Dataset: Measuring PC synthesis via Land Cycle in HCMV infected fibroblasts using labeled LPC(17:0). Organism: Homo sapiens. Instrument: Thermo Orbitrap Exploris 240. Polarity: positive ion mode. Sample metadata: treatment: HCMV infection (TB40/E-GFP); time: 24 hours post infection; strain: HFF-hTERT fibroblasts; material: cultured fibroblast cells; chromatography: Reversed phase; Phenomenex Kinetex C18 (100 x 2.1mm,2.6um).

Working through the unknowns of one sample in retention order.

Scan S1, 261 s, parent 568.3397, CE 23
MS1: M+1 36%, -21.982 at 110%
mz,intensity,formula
85.0884,6,
104.1071,9,C5H14NO+
184.0733,100,C5H15NO4P+
202.0776,25,
391.4523,6,
468.4991,6,
481.7191,6,
510.2552,8,
540.2411,7,
568.3378,27,precursor
-> Probably LPC 22:6, C30H50NO7P, as [M+H]+. Confidence 0.77.

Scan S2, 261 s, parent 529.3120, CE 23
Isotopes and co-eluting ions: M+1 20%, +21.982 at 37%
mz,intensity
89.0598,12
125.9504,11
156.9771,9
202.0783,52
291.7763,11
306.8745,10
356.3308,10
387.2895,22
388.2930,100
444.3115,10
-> Best ion formula, uncertain: C27H47NO7P+. What was isolated is the M+1 isotope of that ion.

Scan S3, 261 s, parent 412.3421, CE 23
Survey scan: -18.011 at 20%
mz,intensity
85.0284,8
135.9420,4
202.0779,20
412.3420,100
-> The ion is C24H46NO4+. A better scan would help confirm this.

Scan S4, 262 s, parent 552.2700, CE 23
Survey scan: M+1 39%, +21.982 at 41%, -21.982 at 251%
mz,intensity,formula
89.0600,8,C4H9O2+
120.9663,10,
164.0084,50,C2H8NNaO4P+
164.0161,9,
202.0779,33,
231.7834,8,
411.2502,36,C24H36NaO4+
463.2217,14,C23H37NaO6P+ loss of C3H7NO2
509.2258,100,C24H39NaO8P+ loss of C2H5N
552.2679,77,precursor
-> Best ion formula, uncertain: C26H44NNaO8P+.

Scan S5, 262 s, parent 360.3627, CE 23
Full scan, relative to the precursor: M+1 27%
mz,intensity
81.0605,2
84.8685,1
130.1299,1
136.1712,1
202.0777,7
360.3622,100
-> Best ion formula, uncertain: C25H46N+. A better scan would help confirm this.

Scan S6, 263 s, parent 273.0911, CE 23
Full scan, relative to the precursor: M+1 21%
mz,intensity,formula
67.9105,2,
82.9962,2,
136.0656,2,
202.0775,9,C16H10+•
224.9673,2,
260.0831,2,C18H12O2+•
273.0910,100,precursor
-> Best ion formula, uncertain: C19H13O2+. A better scan would help confirm this. Confidence 0.80.

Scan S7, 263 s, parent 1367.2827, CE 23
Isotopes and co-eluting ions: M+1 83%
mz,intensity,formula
202.0775,4,C16H10+•
474.8077,1,
830.2508,1,
983.2015,3,
984.2050,1,
1175.2424,3,
1176.2332,2,
1176.9735,1,
1242.3699,1,
1367.2852,100,precursor
-> Tentatively O=C1OCCOC(=O)c2ccc(cc2)C(=O)OCCOC(=O)c2ccc(cc2)C(=O)OCCOC(=O)c2ccc(cc2)C(=O)OCCOC(=O)c2ccc(cc2)C(=O)OCCOC(=O)c2ccc(cc2)C(=O)OCCOC(=O)c2ccc(cc2)C(=O)OCCOC(=O)c2ccc1cc2 or a related isomer (C70H56O28, [M+Na]+). Another ion of the same compound would help confirm this. Confidence 0.50.

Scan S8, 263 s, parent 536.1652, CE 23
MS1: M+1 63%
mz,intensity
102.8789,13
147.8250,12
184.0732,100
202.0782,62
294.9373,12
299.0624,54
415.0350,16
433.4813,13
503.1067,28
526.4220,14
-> Likely siloxane background ion. A better scan would help confirm this. Confidence 0.93.

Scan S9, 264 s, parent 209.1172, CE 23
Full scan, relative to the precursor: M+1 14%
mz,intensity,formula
52.9889,2,
135.0804,83,C9H11O+ loss of C3H6O2
149.0235,3,
153.1273,2,
154.1351,2,
189.0776,2,
202.0779,9,
209.1172,100,precursor
-> Likely formula C12H16O3 ([M+H]+, ion C12H17O3+). Confidence 0.80.

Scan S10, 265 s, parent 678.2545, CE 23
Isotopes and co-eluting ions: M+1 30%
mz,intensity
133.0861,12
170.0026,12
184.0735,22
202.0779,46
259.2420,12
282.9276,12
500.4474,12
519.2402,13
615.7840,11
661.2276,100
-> Neutral losses: NH3 to 661.2276. No confident formula. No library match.

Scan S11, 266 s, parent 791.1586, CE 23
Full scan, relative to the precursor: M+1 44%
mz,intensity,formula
89.0597,1,C4H9O2+
133.0859,1,C6H13O3+
202.0777,1,C16H10+•
791.1577,100,precursor
-> [M+Na]+ of C40H32O16; best candidate, uncertain: O=C1OCCOC(=O)c2ccc(cc2)C(=O)OCCOC(=O)c2ccc(cc2)C(=O)OCCOC(=O)c2ccc(cc2)C(=O)OCCOC(=O)c2ccc1cc2. Another ion of the same compound would help confirm this. Confidence 0.67.

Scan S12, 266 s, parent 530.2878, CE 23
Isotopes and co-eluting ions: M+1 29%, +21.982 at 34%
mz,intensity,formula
103.0390,35,C4H7O3+
157.0496,9,C7H9O4+
158.0895,10,
174.0725,9,
202.0777,35,
388.2929,9,
389.2683,100,C24H37O4+
389.2965,17,
471.2480,36,
527.2256,10,
-> Likely formula C26H44NO8P ([M+H]+, ion C26H45NO8P+). Likely class: Glycerophospholipids. Confidence 0.87.

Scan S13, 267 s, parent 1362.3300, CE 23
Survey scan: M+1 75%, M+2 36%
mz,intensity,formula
193.0496,22,C10H9O4+
202.0776,2,
385.0917,20,C20H17O8+
577.1337,22,
578.1369,2,
769.1760,21,
770.1800,2,
1175.2328,1,
1345.3025,100,C70H57O28+ loss of NH3
1346.3049,15,
-> Tentatively O=C1OCCOC(=O)c2ccc(cc2)C(=O)OCCOC(=O)c2ccc(cc2)C(=O)OCCOC(=O)c2ccc(cc2)C(=O)OCCOC(=O)c2ccc(cc2)C(=O)OCCOC(=O)c2ccc(cc2)C(=O)OCCOC(=O)c2ccc(cc2)C(=O)OCCOC(=O)c2ccc1cc2 or a related isomer (C70H56O28, [M+NH4]+). Confidence 0.51.
Chance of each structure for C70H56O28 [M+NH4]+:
  O=C1OCCOC(=O)c2ccc(cc2)C(=O)OCCOC(=O)c2ccc(cc2)C(=O)OCCOC(=O)c2ccc(cc2)C(=O)OCCOC(=O)c2ccc(cc2)C(=O)OCCOC(=O)c2ccc(cc2)C(=O)OCCOC(=O)c2ccc(cc2)C(=O)OCCOC(=O)c2ccc1cc2: 0.18
  not listed: 0.82

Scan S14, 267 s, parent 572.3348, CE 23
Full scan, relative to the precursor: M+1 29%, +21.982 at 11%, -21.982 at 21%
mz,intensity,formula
78.9219,3,
89.0596,7,
133.0862,6,
177.1119,3,
184.0732,100,C5H15NO4P+
202.0779,8,
278.9859,3,
511.2199,4,
526.2243,3,
572.3361,14,precursor
-> Best ion formula, uncertain: C29H51NO8P+. A better scan would help confirm this. Confidence 0.71.

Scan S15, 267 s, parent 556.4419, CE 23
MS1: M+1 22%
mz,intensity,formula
87.9748,25,
89.0597,81,C4H9O2+
133.0858,100,C6H13O3+
177.1120,30,C8H17O4+
202.0779,72,
203.0813,25,
257.2482,25,C16H33O2+
371.2278,53,C16H35O9+
415.2788,31,
539.4136,77,C28H59O9+ loss of NH3
-> Tentatively Octaethylene glycol monododecyl ether, CCCCCCCCCCCCOCCOCCOCCOCCOCCOCCOCCOCCO or a related isomer (C28H58O9, [M+NH4]+). Confidence 0.52.
Chance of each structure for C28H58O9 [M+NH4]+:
  Octaethylene glycol monododecyl ether, CCCCCCCCCCCCOCCOCCOCCOCCOCCOCCOCCOCCO: 0.38
  CC(C)CC(C)CC(CC(C)C)OCCOCCOCCOCCOCCOCCOCCOCCO: 0.04
  not listed: 0.58

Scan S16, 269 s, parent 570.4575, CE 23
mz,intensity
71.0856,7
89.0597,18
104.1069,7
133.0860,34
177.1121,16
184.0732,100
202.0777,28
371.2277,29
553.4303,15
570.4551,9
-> No confident formula. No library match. The spectrum may be mixed.

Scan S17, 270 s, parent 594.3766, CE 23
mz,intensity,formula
94.0205,3,
184.0733,100,C5H15NO4P+
202.0777,13,
206.1452,3,
326.0005,3,
497.2264,3,
577.1336,77,
577.1909,4,
578.1379,11,
594.3770,47,precursor
-> A weak lead: PC 21:1;O, C29H56NO9P, [M+H]+. Confidence 0.63. The spectrum may be mixed.

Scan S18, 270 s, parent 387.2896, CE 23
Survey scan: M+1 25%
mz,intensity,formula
67.0542,5,C5H7+
79.0541,4,C6H7+
81.0699,6,C6H9+
93.0698,5,C7H9+
107.0855,9,C8H11+
121.1013,6,C9H13+
133.1013,4,C10H13+
202.0777,18,
233.9504,4,
387.2890,100,precursor
-> Best ion formula, uncertain: C25H39O3+. A better scan would help confirm this. Confidence 0.89.

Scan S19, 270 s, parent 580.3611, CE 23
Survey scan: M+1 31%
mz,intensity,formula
68.0654,3,
68.9606,3,
104.1070,9,C5H14NO+
183.8773,3,
184.0732,100,C5H15NO4P+
202.0775,16,
300.0402,3,
491.6814,4,
580.3598,61,precursor
-> Best ion formula, uncertain: C28H55NO9P+. Confidence 0.81.

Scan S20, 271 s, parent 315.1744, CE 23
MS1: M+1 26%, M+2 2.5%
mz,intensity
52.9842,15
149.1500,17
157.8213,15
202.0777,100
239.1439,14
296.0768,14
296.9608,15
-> Formula candidates: C23H23O+ (score 0.25, explains 30%). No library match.

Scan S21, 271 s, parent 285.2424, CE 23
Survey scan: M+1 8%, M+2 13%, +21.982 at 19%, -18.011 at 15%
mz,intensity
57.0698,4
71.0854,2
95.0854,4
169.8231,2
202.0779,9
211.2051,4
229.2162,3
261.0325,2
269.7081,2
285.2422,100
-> The ion is C17H33O3+.

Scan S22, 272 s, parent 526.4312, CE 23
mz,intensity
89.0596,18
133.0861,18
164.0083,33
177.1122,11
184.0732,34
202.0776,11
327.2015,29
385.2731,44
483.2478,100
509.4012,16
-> No confident formula. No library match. The spectrum may be mixed.

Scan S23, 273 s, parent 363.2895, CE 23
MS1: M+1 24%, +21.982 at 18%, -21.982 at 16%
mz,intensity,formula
67.0540,8,C5H7+
81.0699,9,C6H9+
89.0597,12,
93.0698,7,C7H9+
121.1007,8,C9H13+
202.0773,14,
233.0548,9,
271.2418,8,C20H31+ loss of C3H8O3
289.2523,6,C20H33O+ loss of C3H6O2
363.2892,100,precursor
-> Best ion formula, uncertain: C23H39O3+. A better scan would help confirm this. Confidence 0.82.
Chance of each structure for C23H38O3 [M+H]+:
  CC1(C2CCC3C4CCC5CC(O)CCC5(C)C4CCC32C)OCCO1: 0.11
  not listed: 0.89

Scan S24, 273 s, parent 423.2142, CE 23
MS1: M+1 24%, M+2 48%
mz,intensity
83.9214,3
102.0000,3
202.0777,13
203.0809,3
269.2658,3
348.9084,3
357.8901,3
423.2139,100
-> Best ion formula, uncertain: C24H32NaO5+. Another ion of the same compound would help confirm this.

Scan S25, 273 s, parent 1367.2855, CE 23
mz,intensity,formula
202.0778,1,C16H10+•
1350.3271,1,
1367.2845,100,precursor
-> Tentatively O=C1OCCOC(=O)c2ccc(cc2)C(=O)OCCOC(=O)c2ccc(cc2)C(=O)OCCOC(=O)c2ccc(cc2)C(=O)OCCOC(=O)c2ccc(cc2)C(=O)OCCOC(=O)c2ccc(cc2)C(=O)OCCOC(=O)c2ccc(cc2)C(=O)OCCOC(=O)c2ccc1cc2 or a related isomer (C70H56O28, [M+Na]+). Another ion of the same compound would help confirm this. Confidence 0.51.

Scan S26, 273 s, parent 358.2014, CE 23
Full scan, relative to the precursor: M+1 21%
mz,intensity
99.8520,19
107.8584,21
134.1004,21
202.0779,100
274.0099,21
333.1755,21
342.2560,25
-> Best ion formula, uncertain: C21H28NO4+. A better scan would help confirm this.

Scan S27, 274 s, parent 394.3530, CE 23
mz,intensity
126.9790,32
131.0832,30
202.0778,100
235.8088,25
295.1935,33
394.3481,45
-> Best ion formula, uncertain: C21H48NO5+. Another ion of the same compound would help confirm this. The spectrum may be mixed.

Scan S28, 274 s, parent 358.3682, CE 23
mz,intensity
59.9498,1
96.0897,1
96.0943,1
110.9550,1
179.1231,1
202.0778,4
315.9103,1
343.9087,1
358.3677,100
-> Best ion formula, uncertain: C22H48NO2+. A better scan would help confirm this. The spectrum may be mixed.

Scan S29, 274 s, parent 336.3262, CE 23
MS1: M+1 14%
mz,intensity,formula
56.9484,6,
202.0775,41,
267.1807,8,
301.2888,13,C22H37+ loss of H2O + NH3
319.2995,53,C22H39O+ loss of NH3
321.9596,7,
336.3262,100,precursor
-> Best ion formula, uncertain: C22H42NO+. Confidence 0.52.

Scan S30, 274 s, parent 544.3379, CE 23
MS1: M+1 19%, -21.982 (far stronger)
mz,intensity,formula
86.0965,6,C5H12N+
114.0691,3,
146.9817,11,C2H5NaO4P+
184.0732,36,
202.0782,18,
203.0805,4,
424.9700,4,
485.2632,99,C23H43NaO7P+ loss of C3H9N
536.9537,3,
544.3370,100,precursor
-> A weak lead: LPC 18:1, C26H52NO7P, [M+Na]+. Confidence 0.53.

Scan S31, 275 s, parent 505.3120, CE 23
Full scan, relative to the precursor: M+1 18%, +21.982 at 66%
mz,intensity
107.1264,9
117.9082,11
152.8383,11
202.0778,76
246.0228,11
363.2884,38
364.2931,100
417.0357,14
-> Best ion formula, uncertain: C25H47NO7P+. What was isolated is the M+1 isotope of that ion.

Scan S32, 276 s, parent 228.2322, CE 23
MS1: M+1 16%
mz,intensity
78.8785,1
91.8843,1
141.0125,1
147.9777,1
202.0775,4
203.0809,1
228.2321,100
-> Best ion formula, uncertain: C14H30NO+. A better scan would help confirm this.

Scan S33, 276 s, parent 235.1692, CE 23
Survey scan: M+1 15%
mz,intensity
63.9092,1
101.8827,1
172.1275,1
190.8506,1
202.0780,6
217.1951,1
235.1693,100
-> Best ion formula, uncertain: C15H23O2+. A better scan would help confirm this.

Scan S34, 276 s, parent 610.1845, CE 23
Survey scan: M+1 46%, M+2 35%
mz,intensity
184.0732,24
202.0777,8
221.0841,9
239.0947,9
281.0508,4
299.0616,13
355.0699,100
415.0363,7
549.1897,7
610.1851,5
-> Likely siloxane background ion. Confidence 0.95.
